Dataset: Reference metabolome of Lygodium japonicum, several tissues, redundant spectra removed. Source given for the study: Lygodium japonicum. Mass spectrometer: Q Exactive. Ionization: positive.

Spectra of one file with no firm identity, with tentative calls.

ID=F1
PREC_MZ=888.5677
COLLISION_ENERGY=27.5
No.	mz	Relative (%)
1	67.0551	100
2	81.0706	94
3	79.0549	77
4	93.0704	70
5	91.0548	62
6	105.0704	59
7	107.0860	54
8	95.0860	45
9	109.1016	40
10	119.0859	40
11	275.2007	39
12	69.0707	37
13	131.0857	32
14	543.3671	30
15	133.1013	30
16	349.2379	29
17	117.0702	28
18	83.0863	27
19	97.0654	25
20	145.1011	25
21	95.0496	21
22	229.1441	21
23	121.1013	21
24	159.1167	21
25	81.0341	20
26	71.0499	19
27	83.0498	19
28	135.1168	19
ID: Low-mass fragments fit 159.1167 C12H15+, 145.1011 C11H13+, 135.1168 C10H15+, 133.1013 C10H13+, 131.0857 C10H11+, 121.1013 C9H13+, 119.0859 C9H11+, 117.0702 C9H9+, 109.1016 C8H13+, 107.0860 C8H11+, 105.0704 C8H9+, 97.0654 C6H9O+, 95.0860 C7H11+, 95.0496 C6H7O+, 93.0704 C7H9+, 91.0548 C7H7+, 83.0863 C6H11+, 83.0498 C5H7O+, 81.0706 C6H9+, 81.0341 C5H5O+, 79.0549 C6H7+.

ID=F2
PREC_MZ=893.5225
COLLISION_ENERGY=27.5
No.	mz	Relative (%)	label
1	893.5230	100	C46H78NaO15+ precursor
2	583.3079	6
3	67.0550	5	C5H7+
4	551.2809	5
5	79.0549	5	C6H7+
6	81.0705	5	C6H9+
7	85.0291	4	C4H5O2+
8	97.0290	4	C5H5O2+
9	93.0704	4	C7H9+
10	243.0842	4	C9H16NaO6+
11	69.0707	4	C5H9+
12	91.0547	4	C7H7+
13	69.0343	3	C4H5O+
14	73.0292	3	C3H5O2+
15	81.0341	2	C5H5O+
16	105.0701	2	C8H9+
17	71.0500	2	C4H7O+
18	95.0860	2	C7H11+
19	107.0860	2	C8H11+
20	365.2311	2	C19H34NaO5+
21	91.0396	2	C3H7O3+
22	109.1015	2	C8H13+
23	117.0704	2	C9H9+
24	101.0239	1	C4H5O3+
25	119.0860	1	C9H11+
26	333.2034	1	C18H30NaO4+
27	439.1940	1	C20H32NaO9+
28	145.1011	1	C11H13+
ID: C46H78NaO15+; most likely C46H78O15 as [M+Na]+. No structure assigned. (p = 0.77)

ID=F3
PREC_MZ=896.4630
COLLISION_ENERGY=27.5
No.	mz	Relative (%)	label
1	283.1540	100	C15H23O5+
2	491.2640	41	C27H39O8+
3	163.1118	26	C11H15O+
4	93.0704	22	C7H9+
5	79.0549	17	C6H7+
6	209.1173	16	C12H17O3+
7	81.0342	16	C5H5O+
8	145.1013	14	C11H13+
9	81.0706	13	C6H9+
10	227.1277	12	C12H19O4+
11	353.1596	12	C18H25O7+
12	107.0860	11	C8H11+
13	91.0548	11	C7H7+
14	135.1170	10	C10H15+
15	67.0551	10	C5H7+
16	83.0498	10	C5H7O+
17	83.0862	10	C6H11+
18	105.0704	8	C8H9+
19	119.0858	8	C9H11+
20	83.0134	8	C4H3O2+
21	85.0291	7	C4H5O2+
22	107.0495	7	C7H7O+
23	117.0702	7	C9H9+
24	127.0393	7	C6H7O3+
25	95.0861	7	C7H11+
26	121.1015	7	C9H13+
27	123.0807	6	C8H11O+
28	109.0652	6	C7H9O+
ID: Tentative composition C45H70NO17+. (p = 0.65)

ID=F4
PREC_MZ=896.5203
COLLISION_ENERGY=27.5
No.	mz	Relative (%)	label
1	313.2736	100	C19H37O3+
2	537.3787	87	C31H53O7+
3	299.1489	76	C15H23O6+
4	133.1013	28	C10H13+
5	81.0706	23	C6H9+
6	71.0863	23	C5H11+
7	95.0861	19	C7H11+
8	161.0963	17	C11H13O+
9	83.0862	16	C6H11+
10	85.1018	15	C6H13+
11	67.0551	13	C5H7+
12	91.0548	13	C7H7+
13	99.0082	12	C4H3O3+
14	109.1015	10	C8H13+
15	93.0705	10	C7H9+
16	225.1121	10	C12H17O4+
17	85.0291	9	C4H5O2+
18	97.0289	9	C5H5O2+
19	105.0703	9	C8H9+
20	151.1118	9	C10H15O+
21	179.1067	9	C11H15O2+
22	69.0707	8	C5H9+
23	538.3823	8
24	109.0288	8	C6H5O2+
25	189.0912	7	C12H13O2+
26	119.0858	7	C9H11+
27	91.0395	6	C3H7O3+
28	121.0651	6	C8H9O+
ID: C43H78NO18+; most likely C43H74O18 as [M+NH4]+. No structure assigned. (p = 0.90)

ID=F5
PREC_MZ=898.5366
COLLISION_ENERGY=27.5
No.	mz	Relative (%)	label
1	521.3839	100	C31H53O6+
2	313.2737	88	C19H37O3+
3	283.1541	83	C15H23O5+
4	209.1174	22	C12H17O3+
5	81.0706	20	C6H9+
6	71.0863	20	C5H11+
7	95.0861	20	C7H11+
8	67.0551	18	C5H7+
9	93.0704	15	C7H9+
10	539.3939	13	C31H55O7+
11	79.0549	13	C6H7+
12	163.1120	13	C11H15O+
13	85.1019	12	C6H13+
14	83.0863	11	C6H11+
15	85.0291	10	C4H5O2+
16	145.1014	10	C11H13+
17	111.0444	9	C6H7O2+
18	91.0549	9	C7H7+
19	109.1016	9	C8H13+
20	135.1171	9	C10H15+
21	97.0289	9	C5H5O2+
22	69.0707	9	C5H9+
23	83.0499	9	C5H7O+
24	522.3873	8
25	107.0859	8	C8H11+
26	121.1015	8	C9H13+
27	117.0702	7	C9H9+
28	107.0497	6	C7H7O+
ID: Tentative composition C43H80NO18+.

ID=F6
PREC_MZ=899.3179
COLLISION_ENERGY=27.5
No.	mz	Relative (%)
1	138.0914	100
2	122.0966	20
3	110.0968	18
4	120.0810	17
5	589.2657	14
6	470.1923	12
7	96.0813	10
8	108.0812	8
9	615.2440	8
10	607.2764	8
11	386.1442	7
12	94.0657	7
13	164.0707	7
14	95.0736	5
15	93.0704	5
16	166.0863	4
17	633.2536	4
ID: Low-mass fragments fit 138.0914 C8H12NO+, 122.0966 C8H12N+, 120.0810 C8H10N+, 110.0968 C7H12N+, 108.0812 C7H10N+, 96.0813 C6H10N+, 94.0657 C6H8N+, 93.0704 C7H9+.

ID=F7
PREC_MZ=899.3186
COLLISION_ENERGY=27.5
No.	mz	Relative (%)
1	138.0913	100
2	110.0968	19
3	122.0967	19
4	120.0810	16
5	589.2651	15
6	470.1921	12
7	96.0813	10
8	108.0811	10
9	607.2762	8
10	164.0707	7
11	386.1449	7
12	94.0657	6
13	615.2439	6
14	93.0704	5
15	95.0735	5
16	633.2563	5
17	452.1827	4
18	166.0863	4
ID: Low-mass fragments fit 138.0913 C8H12NO+, 122.0967 C8H12N+, 120.0810 C8H10N+, 110.0968 C7H12N+, 108.0811 C7H10N+, 96.0813 C6H10N+, 94.0657 C6H8N+, 93.0704 C7H9+.

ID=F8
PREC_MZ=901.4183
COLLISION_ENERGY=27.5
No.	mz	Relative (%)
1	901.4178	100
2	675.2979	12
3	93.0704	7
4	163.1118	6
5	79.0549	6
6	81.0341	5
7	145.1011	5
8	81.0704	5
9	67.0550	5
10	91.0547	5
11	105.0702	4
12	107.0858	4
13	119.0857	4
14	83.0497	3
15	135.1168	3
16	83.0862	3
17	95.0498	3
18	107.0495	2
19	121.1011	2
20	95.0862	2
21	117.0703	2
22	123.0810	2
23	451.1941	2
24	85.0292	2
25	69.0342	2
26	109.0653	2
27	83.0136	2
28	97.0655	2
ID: Low-mass fragments fit 163.1118 C11H15O+, 145.1011 C11H13+, 135.1168 C10H15+, 123.0810 C8H11O+, 121.1011 C9H13+, 119.0857 C9H11+, 117.0703 C9H9+, 109.0653 C7H9O+, 107.0858 C8H11+, 107.0495 C7H7O+, 105.0702 C8H9+, 97.0655 C6H9O+, 95.0862 C7H11+, 95.0498 C6H7O+, 93.0704 C7H9+, 91.0547 C7H7+, 83.0862 C6H11+, 83.0497 C5H7O+, 81.0704 C6H9+, 81.0341 C5H5O+, 79.0549 C6H7+, 69.0342 C4H5O+.

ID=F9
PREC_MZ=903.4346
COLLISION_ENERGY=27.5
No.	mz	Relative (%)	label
1	903.4337	100	C45H68NaO17+ precursor
2	79.0549	7	C6H7+
3	677.3141	7	C33H50NaO13+
4	91.0548	6	C7H7+
5	93.0705	6	C7H9+
6	81.0706	5	C6H9+
7	81.0342	5	C5H5O+
8	67.0551	5	C5H7+
9	105.0704	4	C8H9+
10	163.1118	4	C11H15O+
11	675.2994	4	C33H48NaO13+
12	85.0291	3	C4H5O2+
13	145.1011	3	C11H13+
14	95.0497	3	C6H7O+
15	119.0856	3	C9H11+
16	83.0497	3	C5H7O+
17	107.0860	3	C8H11+
18	83.0861	3	C6H11+
19	95.0860	3	C7H11+
20	135.1169	2	C10H15+
21	107.0497	2	C7H7O+
22	117.0699	2	C9H9+
23	121.1017	2	C9H13+
24	109.0650	2	C7H9O+
25	123.0805	2	C8H11O+
26	131.0862	2	C10H11+
27	97.0655	1	C6H9O+
28	133.1016	1	C10H13+
ID: Tentative composition C45H68NaO17+. (p = 0.58).
Ranked candidates for C45H68O17 [M+Na]+: Bryostatin 8, CCCC(=O)OC1CC2CC(O)CC(=O)OC(C(C)O)CC3CC(=CC(=O)OC)C(OC(=O)CCC)C(O)(O3)C(C)(C)C=CC3CC(=CC(=O)OC)CC(CC(O)(O2)C1(C)C)O3 (0.38); CCCC(=O)OC1C(=CC(=O)OC)CC2CC(C(C)O)OC(=O)CC(O)CC3CC(OC(=O)C(C)(C)C)C(C)(C)C(O)(CC4CC(=CC(=O)OC)CC(C=CC(C)C1(O)O2)O4)O3 (0.06); not listed (0.56)

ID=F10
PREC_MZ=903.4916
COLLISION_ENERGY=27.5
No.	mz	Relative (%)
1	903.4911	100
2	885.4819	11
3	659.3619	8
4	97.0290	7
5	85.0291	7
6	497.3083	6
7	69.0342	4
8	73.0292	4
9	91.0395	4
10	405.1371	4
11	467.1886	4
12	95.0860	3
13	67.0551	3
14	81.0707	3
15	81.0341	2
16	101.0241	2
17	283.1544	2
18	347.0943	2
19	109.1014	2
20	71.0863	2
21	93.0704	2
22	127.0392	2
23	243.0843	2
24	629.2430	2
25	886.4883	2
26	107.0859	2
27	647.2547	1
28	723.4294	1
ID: Precursor loses H2O to 885.4819, C6H12O6 to 723.4294. Low-mass fragments fit 127.0392 C6H7O3+, 109.1014 C8H13+, 107.0859 C8H11+, 101.0241 C4H5O3+, 97.0290 C5H5O2+, 95.0860 C7H11+, 93.0704 C7H9+, 91.0395 C3H7O3+, 85.0291 C4H5O2+, 81.0341 C5H5O+, 71.0863 C5H11+, 69.0342 C4H5O+.

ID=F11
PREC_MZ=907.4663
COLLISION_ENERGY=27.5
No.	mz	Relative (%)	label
1	907.4659	100	C45H72NaO17+ precursor
2	681.3455	8	C33H54NaO13+
3	85.0291	8	C4H5O2+
4	97.0290	7	C5H5O2+
5	405.1368	6	C15H26NaO11+
6	69.0343	6	C4H5O+
7	73.0292	5	C3H5O2+
8	91.0395	5	C3H7O3+
9	519.2932	4	C27H44NaO8+
10	67.0551	4	C5H7+
11	81.0706	4	C6H9+
12	629.2408	3
13	93.0705	3	C7H9+
14	467.1883	3
15	79.0549	3	C6H7+
16	81.0342	3	C5H5O+
17	95.0861	3	C7H11+
18	243.0840	3	C9H16NaO6+
19	127.0392	2	C6H7O3+
20	101.0238	2	C4H5O3+
21	91.0548	2	C7H7+
22	347.0951	2	C12H20NaO10+
23	99.0444	2	C5H7O2+
24	107.0861	2	C8H11+
25	745.4094	1
26	69.0016	1
27	121.1013	1	C9H13+
28	109.0286	1	C6H5O2+
ID: C45H72NaO17+; most likely C45H72O17 as [M+Na]+. No structure assigned. (p = 0.85)

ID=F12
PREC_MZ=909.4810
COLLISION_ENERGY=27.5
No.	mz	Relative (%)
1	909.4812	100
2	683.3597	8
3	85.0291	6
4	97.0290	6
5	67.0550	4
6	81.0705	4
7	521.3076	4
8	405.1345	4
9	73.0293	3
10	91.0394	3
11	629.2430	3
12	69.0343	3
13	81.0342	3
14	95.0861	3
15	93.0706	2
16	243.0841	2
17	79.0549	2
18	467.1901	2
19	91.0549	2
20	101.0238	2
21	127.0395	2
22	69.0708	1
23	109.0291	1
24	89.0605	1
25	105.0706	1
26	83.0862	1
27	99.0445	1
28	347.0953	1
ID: Low-mass fragments fit 127.0395 C6H7O3+, 109.0291 C6H5O2+, 105.0706 C8H9+, 101.0238 C4H5O3+, 99.0445 C5H7O2+, 97.0290 C5H5O2+, 95.0861 C7H11+, 93.0706 C7H9+, 91.0549 C7H7+, 91.0394 C3H7O3+, 89.0605 C4H9O2+, 85.0291 C4H5O2+, 83.0862 C6H11+, 81.0705 C6H9+, 81.0342 C5H5O+, 79.0549 C6H7+.

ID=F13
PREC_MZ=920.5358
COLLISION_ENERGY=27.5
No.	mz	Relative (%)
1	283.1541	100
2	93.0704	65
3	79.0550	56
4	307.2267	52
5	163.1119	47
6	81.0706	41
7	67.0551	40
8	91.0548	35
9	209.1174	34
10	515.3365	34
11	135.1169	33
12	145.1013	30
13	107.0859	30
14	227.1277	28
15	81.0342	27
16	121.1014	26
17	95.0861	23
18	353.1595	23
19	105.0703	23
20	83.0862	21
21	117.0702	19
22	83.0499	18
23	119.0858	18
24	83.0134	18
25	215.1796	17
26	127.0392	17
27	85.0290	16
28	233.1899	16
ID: Low-mass fragments fit 163.1119 C11H15O+, 145.1013 C11H13+, 135.1169 C10H15+, 127.0392 C6H7O3+, 121.1014 C9H13+, 119.0858 C9H11+, 117.0702 C9H9+, 107.0859 C8H11+, 105.0703 C8H9+, 95.0861 C7H11+, 93.0704 C7H9+, 91.0548 C7H7+, 85.0290 C4H5O2+, 83.0862 C6H11+, 83.0499 C5H7O+, 83.0134 C4H3O2+, 81.0706 C6H9+, 81.0342 C5H5O+, 79.0550 C6H7+.

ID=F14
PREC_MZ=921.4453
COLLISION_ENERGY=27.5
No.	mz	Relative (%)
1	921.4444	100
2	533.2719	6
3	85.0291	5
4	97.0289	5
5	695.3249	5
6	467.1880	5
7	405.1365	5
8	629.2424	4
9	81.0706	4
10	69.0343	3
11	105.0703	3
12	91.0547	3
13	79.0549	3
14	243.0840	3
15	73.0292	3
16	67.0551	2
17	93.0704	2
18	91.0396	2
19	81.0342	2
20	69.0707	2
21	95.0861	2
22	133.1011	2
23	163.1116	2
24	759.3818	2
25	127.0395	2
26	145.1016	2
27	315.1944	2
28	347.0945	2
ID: Low-mass fragments fit 145.1016 C11H13+, 133.1011 C10H13+, 127.0395 C6H7O3+, 105.0703 C8H9+, 97.0289 C5H5O2+, 95.0861 C7H11+, 93.0704 C7H9+, 91.0547 C7H7+, 91.0396 C3H7O3+, 85.0291 C4H5O2+, 81.0706 C6H9+, 81.0342 C5H5O+, 79.0549 C6H7+.

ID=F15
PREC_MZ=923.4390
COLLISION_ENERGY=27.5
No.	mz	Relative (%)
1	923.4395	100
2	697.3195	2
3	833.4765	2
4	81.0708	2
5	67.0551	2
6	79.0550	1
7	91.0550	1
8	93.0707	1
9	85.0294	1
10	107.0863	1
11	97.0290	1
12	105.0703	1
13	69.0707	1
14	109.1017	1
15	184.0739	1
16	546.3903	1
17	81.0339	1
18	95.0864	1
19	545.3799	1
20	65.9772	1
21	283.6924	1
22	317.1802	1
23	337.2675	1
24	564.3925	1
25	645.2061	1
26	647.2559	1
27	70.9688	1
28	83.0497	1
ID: Low-mass fragments fit 109.1017 C8H13+, 107.0863 C8H11+, 105.0703 C8H9+, 97.0290 C5H5O2+, 93.0707 C7H9+, 91.0550 C7H7+, 83.0497 C5H7O+, 81.0339 C5H5O+, 79.0550 C6H7+.

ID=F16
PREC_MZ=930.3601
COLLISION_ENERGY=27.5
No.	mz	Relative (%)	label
1	147.0441	100	C9H7O2+
2	69.0343	56	C4H5O+
3	127.0392	42	C6H7O3+
4	85.0291	34	C4H5O2+
5	145.0496	28	C6H9O4+
6	97.0289	28	C5H5O2+
7	405.1026	27	C16H21O12+
8	119.0494	24	C8H7O+
9	81.0342	22	C5H5O+
10	99.0445	21	C5H7O2+
11	455.1342	20	C24H23O9+
12	309.0972	19	C15H17O7+
13	109.0288	12	C6H5O2+
14	83.0498	11	C5H7O+
15	213.0910	9	C14H13O2+
16	243.0506	9	C10H11O7+
17	71.0500	9	C4H7O+
18	91.0548	9	C7H7+
19	387.0917	8
20	237.0912	6	C16H13O2+
21	291.0855	6
22	113.0601	6	C6H9O2+
23	485.1285	5
24	265.0864	5	C17H13O3+
25	293.0807	5	C18H13O4+
26	107.0496	5	C7H7O+
27	227.0707	4	C14H11O3+
28	73.0292	4	C3H5O2+
ID: C42H60NO22+; most likely C42H56O22 as [M+NH4]+. No structure assigned. (p = 0.77)

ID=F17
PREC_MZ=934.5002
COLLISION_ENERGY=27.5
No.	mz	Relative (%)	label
1	283.1540	100	C15H23O5+
2	477.2848	78	C27H41O7+
3	557.3472	65	C33H49O7+
4	81.0705	62	C6H9+
5	79.0549	56	C6H7+
6	93.0704	56	C7H9+
7	67.0551	46	C5H7+
8	107.0860	44	C8H11+
9	91.0548	44	C7H7+
10	349.2370	39	C21H33O4+
11	105.0703	36	C8H9+
12	275.2007	35	C18H27O2+
13	227.1278	35	C12H19O4+
14	163.1118	33	C11H15O+
15	145.1012	29	C11H13+
16	119.0859	28	C9H11+
17	69.0707	27	C5H9+
18	95.0861	26	C7H11+
19	81.0342	24	C5H5O+
20	117.0701	22	C9H9+
21	83.0861	22	C6H11+
22	135.1170	19	C10H15+
23	121.1015	19	C9H13+
24	107.0496	18	C7H7O+
25	85.0290	18	C4H5O2+
26	133.1014	18	C10H13+
27	83.0498	17	C5H7O+
28	131.0858	17	C10H11+
ID: C45H76NO19+; most likely C45H72O19 as [M+NH4]+. No structure assigned. (p = 0.79)

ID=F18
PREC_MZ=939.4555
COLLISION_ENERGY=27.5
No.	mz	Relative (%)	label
1	939.4553	100	C45H72NaO19+ precursor
2	629.2416	7	C27H42NaO15+
3	85.0290	5	C4H5O2+
4	97.0289	5	C5H5O2+
5	405.1367	5	C15H26NaO11+
6	467.1884	5	C21H32NaO10+
7	713.3358	4	C33H54NaO15+
8	69.0343	4	C4H5O+
9	73.0291	4	C3H5O2+
10	91.0395	3	C3H7O3+
11	81.0705	3	C6H9+
12	67.0551	3	C5H7+
13	79.0549	3	C6H7+
14	91.0548	3	C7H7+
15	243.0837	2	C9H16NaO6+
16	551.2814	2
17	93.0705	2	C7H9+
18	81.0342	2	C5H5O+
19	347.0943	2
20	127.0387	2	C6H7O3+
21	101.0237	2	C4H5O3+
22	105.0707	1	C8H9+
23	107.0862	1	C8H11+
24	333.2051	1	C18H30NaO4+
25	777.4034	1	C39H62NaO14+
26	69.0708	1	C5H9+
27	83.0499	1	C5H7O+
28	109.1020	1	C8H13+
ID: Tentative composition C45H72NaO19+. (p = 0.65)

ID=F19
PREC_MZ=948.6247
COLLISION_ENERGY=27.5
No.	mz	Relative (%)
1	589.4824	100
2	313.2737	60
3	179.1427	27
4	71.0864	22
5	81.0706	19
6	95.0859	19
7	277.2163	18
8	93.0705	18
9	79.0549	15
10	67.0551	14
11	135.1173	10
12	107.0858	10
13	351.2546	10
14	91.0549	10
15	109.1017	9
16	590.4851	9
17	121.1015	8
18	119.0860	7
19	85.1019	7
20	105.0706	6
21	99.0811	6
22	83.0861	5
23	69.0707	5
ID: Low-mass fragments fit 135.1173 C10H15+, 121.1015 C9H13+, 119.0860 C9H11+, 109.1017 C8H13+, 107.0858 C8H11+, 105.0706 C8H9+, 99.0811 C6H11O+, 95.0859 C7H11+, 93.0705 C7H9+, 91.0549 C7H7+, 85.1019 C6H13+, 83.0861 C6H11+, 81.0706 C6H9+, 79.0549 C6H7+.
